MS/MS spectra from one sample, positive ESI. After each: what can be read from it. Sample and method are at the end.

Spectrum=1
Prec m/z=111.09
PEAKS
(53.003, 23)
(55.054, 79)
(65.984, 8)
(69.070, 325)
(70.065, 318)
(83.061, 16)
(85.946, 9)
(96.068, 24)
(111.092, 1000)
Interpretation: Fragments with one fitting formula: 70.065 C4H8N+, 69.070 C5H9+, 55.054 C4H7+. Retention 18.5 min.

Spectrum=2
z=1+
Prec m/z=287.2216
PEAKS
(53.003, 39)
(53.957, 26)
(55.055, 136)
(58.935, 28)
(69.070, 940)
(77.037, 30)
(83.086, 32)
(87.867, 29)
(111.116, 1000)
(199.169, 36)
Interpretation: Fragments with one fitting formula: 69.070 C5H9+, 55.055 C4H7+. Retention 18.3 min.

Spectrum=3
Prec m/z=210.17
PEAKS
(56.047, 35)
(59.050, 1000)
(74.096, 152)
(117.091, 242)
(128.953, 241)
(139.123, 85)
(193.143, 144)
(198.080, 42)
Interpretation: Fragments with one fitting formula: 139.123 C8H15N2+, 74.096 C4H12N+. Retention 18.6 min.

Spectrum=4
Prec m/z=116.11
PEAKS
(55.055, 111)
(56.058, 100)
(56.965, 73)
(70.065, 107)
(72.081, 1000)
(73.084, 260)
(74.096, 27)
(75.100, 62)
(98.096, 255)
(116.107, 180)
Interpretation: Unassigned. Retention 18.5 min.

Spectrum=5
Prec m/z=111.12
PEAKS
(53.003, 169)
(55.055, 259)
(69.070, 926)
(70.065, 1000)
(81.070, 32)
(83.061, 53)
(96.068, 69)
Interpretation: Not annotated. Retention 18.5 min.

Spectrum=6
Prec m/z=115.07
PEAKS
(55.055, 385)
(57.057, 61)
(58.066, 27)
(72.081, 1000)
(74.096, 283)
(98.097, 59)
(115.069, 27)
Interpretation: Unassigned. Retention 18.6 min.

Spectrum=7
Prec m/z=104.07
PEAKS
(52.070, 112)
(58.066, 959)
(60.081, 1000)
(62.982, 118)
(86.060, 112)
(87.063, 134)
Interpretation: Fragments with one fitting formula: 86.060 C4H8NO+, 60.081 C3H10N+, 58.066 C3H8N+. Retention 18.6 min.

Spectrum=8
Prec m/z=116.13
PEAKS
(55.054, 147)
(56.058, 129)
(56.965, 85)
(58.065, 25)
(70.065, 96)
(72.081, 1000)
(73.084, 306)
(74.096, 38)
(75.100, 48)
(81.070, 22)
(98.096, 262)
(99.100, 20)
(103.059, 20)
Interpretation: Fragments with one fitting formula: 72.081 C4H10N+. Retention 18.8 min.

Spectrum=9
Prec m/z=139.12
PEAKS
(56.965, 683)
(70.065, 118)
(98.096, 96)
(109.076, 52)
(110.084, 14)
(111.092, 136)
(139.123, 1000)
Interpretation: Not annotated. Retention 18.5 min.

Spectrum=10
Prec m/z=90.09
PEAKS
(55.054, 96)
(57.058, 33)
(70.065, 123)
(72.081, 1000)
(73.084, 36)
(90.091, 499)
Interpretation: Fragments with one fitting formula: 72.081 C4H10N+. Retention 18.7 min.

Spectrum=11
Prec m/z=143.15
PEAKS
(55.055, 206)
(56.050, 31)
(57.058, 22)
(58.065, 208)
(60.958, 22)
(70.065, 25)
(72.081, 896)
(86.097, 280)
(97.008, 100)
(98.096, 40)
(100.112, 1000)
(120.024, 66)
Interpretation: Possibly a dimer of the ion at 72.081. Retention 18.4 min.

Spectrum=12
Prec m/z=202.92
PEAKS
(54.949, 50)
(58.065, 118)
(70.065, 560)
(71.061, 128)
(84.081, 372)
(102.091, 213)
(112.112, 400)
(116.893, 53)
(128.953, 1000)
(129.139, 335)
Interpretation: Not annotated. Retention 18.6 min.

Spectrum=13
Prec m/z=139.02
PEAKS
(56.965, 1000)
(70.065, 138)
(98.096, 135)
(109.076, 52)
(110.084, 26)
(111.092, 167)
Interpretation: No confident match or formula. Retention 18.4 min.

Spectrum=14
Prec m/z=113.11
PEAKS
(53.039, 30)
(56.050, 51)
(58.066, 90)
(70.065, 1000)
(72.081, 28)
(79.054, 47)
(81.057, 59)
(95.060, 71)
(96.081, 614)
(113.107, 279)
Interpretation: No confident match or formula. Retention 18.3 min.

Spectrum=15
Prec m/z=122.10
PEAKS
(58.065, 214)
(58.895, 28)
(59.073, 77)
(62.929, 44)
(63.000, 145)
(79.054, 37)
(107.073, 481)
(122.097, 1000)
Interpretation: Unknown. Retention 18.7 min.

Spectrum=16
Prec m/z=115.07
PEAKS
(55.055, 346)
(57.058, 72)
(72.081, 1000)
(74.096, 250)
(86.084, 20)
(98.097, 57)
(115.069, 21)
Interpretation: Not annotated. Retention 18.4 min.

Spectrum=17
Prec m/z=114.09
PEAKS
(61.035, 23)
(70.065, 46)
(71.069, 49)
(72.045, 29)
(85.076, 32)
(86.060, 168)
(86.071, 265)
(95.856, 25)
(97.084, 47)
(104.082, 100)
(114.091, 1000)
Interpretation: Fragments with one fitting formula: 86.071 C3H8N3+, 86.060 C4H8NO+, 85.076 C4H9N2+, 72.045 C3H6NO+, 70.065 C4H8N+. Retention 18.3 min.

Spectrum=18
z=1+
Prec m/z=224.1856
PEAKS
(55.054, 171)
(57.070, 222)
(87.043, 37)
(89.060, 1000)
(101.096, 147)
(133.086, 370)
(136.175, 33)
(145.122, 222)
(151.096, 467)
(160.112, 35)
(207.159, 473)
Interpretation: Unassigned. Retention 18.3 min.

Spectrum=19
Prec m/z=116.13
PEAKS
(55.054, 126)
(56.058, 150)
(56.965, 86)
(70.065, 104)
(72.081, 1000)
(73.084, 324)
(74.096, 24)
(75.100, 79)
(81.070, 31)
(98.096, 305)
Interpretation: Fragments with one fitting formula: 72.081 C4H10N+. Retention 18.4 min.

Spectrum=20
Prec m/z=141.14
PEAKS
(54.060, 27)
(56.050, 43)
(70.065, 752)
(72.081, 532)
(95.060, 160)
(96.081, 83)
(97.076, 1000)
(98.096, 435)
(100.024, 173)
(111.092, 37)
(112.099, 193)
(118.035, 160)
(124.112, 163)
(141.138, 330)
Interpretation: Fragments with one fitting formula: 124.112 C8H14N+, 98.096 C6H12N+, 97.076 C5H9N2+, 96.081 C6H10N+, 72.081 C4H10N+, 70.065 C4H8N+. Retention 18.8 min.

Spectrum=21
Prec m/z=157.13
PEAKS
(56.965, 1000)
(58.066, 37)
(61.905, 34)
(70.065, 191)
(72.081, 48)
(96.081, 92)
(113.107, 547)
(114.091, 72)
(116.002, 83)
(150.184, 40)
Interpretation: Unassigned. Retention 18.5 min.

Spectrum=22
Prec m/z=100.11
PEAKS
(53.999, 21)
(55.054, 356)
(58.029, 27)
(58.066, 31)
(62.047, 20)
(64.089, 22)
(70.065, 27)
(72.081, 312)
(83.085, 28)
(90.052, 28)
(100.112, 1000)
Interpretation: Fragments with one fitting formula: 83.085 C6H11+, 72.081 C4H10N+, 70.065 C4H8N+. Retention 18.3 min.

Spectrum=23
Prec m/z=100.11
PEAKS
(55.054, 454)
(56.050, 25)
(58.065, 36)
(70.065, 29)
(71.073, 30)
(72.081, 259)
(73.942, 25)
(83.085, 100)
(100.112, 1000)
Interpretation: Fragments with one fitting formula: 83.085 C6H11+, 72.081 C4H10N+, 70.065 C4H8N+. Retention 18.6 min.

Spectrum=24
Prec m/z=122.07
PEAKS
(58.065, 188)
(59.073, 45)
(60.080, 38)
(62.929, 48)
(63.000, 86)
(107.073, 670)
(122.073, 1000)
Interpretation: Fragments with one fitting formula: 58.065 C3H8N+. Retention 18.6 min.

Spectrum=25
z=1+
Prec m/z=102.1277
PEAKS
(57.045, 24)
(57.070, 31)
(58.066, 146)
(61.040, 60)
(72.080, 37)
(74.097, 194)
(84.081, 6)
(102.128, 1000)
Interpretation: Fragments with one fitting formula: 74.097 C4H12N+, 72.080 C4H10N+, 57.070 C4H9+. Retention 18.6 min.

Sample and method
Species: Homo sapiens
MS platform: Q Exactive
Sample metadata: smoking: Smoker; method: pHILIC, Q Exactive, positive mode MS/MS; clinical group: resistant hypertension patients; material: urine; extract: chloroform/methanol/water (1:3:1)
Project: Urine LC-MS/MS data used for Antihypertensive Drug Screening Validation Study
